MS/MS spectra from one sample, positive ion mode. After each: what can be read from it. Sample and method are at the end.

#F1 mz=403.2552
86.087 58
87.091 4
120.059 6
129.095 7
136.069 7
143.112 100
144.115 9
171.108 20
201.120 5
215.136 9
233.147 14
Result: Best ion formula, uncertain: C18H35N4O6+. A better scan would help confirm this. Much of the strong signal is not assigned to this ion. Eluted at 3.7 min.

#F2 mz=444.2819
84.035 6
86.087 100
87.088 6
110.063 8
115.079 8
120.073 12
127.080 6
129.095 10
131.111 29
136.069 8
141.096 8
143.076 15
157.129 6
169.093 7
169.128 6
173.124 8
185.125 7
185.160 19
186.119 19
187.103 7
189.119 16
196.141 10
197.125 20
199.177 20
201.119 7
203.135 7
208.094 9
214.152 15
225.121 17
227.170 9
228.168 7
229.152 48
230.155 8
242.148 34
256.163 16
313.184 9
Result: Ion formula C20H38N5O6+; adduct and structure open. A better scan would help confirm this. Much of the strong signal is not assigned to this ion. Eluted at 3.7 min.

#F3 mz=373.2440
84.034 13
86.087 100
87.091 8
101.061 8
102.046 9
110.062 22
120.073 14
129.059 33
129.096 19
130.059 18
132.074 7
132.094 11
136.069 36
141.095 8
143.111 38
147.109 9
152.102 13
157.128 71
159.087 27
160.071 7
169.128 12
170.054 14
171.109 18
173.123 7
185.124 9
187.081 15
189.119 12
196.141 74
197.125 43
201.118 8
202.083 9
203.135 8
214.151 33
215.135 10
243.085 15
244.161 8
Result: Best ion formula, uncertain: C17H33N4O5+. A better scan would help confirm this. Much of the strong signal is not assigned to this ion. Eluted at 3.7 min.

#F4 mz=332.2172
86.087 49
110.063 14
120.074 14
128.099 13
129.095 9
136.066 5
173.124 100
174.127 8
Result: Best ion formula, uncertain: C15H30N3O5+. A better scan would help confirm this. Much of the strong signal is not assigned to this ion. Eluted at 3.8 min.

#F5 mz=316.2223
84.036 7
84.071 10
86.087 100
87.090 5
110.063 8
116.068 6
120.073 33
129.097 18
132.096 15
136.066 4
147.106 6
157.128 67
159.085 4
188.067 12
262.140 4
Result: Best ion formula, uncertain: C15H30N3O4+. A better scan would help confirm this. Much of the strong signal is not assigned to this ion. Eluted at 3.8 min.

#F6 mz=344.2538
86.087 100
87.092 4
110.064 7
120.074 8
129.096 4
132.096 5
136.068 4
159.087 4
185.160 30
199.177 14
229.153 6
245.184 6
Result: Best ion formula, uncertain: C17H34N3O4+. A better scan would help confirm this. Much of the strong signal is not assigned to this ion. Eluted at 3.9 min.

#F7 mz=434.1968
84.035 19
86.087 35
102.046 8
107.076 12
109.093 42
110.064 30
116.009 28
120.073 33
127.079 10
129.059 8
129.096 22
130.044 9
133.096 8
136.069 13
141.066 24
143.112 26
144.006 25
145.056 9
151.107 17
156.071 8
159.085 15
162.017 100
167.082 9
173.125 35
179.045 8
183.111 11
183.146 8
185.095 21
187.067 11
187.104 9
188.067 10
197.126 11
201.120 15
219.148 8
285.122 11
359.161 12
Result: Best ion formula, uncertain: C18H32N3O7S+. A better scan would help confirm this. Eluted at 4.0 min.

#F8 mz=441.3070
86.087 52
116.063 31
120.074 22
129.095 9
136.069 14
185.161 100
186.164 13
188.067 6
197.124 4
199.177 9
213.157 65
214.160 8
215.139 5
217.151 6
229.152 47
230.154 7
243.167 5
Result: Ion formula C22H41N4O5+; adduct and structure open. A better scan would help confirm this. Much of the strong signal is not assigned to this ion. Eluted at 4.1 min.

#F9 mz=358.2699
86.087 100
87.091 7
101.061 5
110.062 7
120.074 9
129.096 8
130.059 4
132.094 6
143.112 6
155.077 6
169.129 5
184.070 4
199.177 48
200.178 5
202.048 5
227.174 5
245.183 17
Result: Ion formula C18H36N3O4+; adduct and structure open. A better scan would help confirm this. Much of the strong signal is not assigned to this ion. Eluted at 4.1 min.

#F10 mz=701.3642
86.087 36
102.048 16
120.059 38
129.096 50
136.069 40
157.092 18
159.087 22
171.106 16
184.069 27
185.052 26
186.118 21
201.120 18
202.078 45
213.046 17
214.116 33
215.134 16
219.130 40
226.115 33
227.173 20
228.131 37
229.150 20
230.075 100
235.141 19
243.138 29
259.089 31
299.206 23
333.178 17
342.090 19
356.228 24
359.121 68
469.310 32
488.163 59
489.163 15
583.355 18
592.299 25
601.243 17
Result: Ranked ion formulas (unconfirmed): C41H48F3N4O3+ (89% of fragment height); C44H47F2N4O2+ (89% of fragment height). Eluted at 4.2 min.

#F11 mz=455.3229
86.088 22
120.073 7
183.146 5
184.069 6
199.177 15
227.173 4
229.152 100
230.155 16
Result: Ion formula C23H43N4O5+; adduct and structure open. Much of the strong signal is not assigned to this ion. Eluted at 4.2 min.

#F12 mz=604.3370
86.087 50
104.045 25
120.074 30
129.096 9
132.097 8
136.068 8
148.054 7 C4H10N3OS+
159.086 8
185.087 13
185.161 94
186.165 10
188.070 13 C11H10NO2+
197.125 19 C5H17N4O4+
201.120 8
203.118 9 C12H15N2O+
213.085 17
213.157 100
214.158 16
215.136 10
229.114 10 C5H17N4O6+
231.113 11 C13H15N2O2+
233.093 50 C12H13N2O3+
233.162 30
243.131 60 C9H17N5O3+•
244.131 13
261.088 74 C13H13N2O4+
261.148 15 C16H21O3+
262.089 11
316.148 16 C17H22N3OS+
344.199 9 C16H30N3O3S+
360.156 8 C10H26N5O7S+
374.176 7
378.165 27 C10H28N5O8S+
392.183 23
473.241 10 C21H37N4O6S+
520.276 8
Result: Ion C27H50N5O8S+, likely [M+H]+ of C27H49N5O8S; structure open. Confidence 0.79. Eluted at 4.2 min.

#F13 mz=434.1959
84.035 9
86.086 11
109.093 6
110.062 4
120.073 14
127.106 13
129.096 6
136.068 6
144.006 7
159.079 100 C9H9N3+•
160.083 10
162.016 23
179.044 20
181.059 4
188.067 6 C6H10N3O4+
202.122 15 C13H16NO+
233.054 6
287.142 22 C13H23N2O3S+
359.166 4
Result: Ion C18H32N3O7S+, likely [M+H]+ of C18H31N3O7S; structure open. Class: Carboxylic acids and derivatives. A better scan would help confirm this. Confidence 0.88. Eluted at 4.3 min.
Possible structures for C18H31N3O7S [M+H]+ (probability): CCCCCC(=O)CCSCC(NC(=O)CCC(N)C(=O)O)C(=O)NCC(=O)O (in silico), p=0.18; other, p=0.82

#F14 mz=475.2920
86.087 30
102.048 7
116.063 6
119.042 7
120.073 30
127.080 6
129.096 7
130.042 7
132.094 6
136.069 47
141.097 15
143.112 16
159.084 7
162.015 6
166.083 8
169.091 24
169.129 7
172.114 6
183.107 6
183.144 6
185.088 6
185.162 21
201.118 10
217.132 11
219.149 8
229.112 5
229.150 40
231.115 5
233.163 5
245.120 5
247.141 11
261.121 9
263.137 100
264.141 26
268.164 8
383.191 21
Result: Ion formula C25H39N4O5+; adduct and structure open. A better scan would help confirm this. Much of the strong signal is not assigned to this ion. Eluted at 4.3 min.

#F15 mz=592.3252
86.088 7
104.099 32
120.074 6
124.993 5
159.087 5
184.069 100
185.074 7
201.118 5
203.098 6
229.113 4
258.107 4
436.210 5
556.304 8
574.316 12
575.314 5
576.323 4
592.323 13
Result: Best ion formula, uncertain: C28H51NO10P+. Eluted at 4.6 min.

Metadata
Sample origin: Kyphosus vaigiensis
MS platform: maXis
Preparation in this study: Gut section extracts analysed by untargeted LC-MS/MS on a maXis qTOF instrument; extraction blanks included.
Sample: setting: farmed; treatment: Gracilaria diet; material: pyloric caeca
Project: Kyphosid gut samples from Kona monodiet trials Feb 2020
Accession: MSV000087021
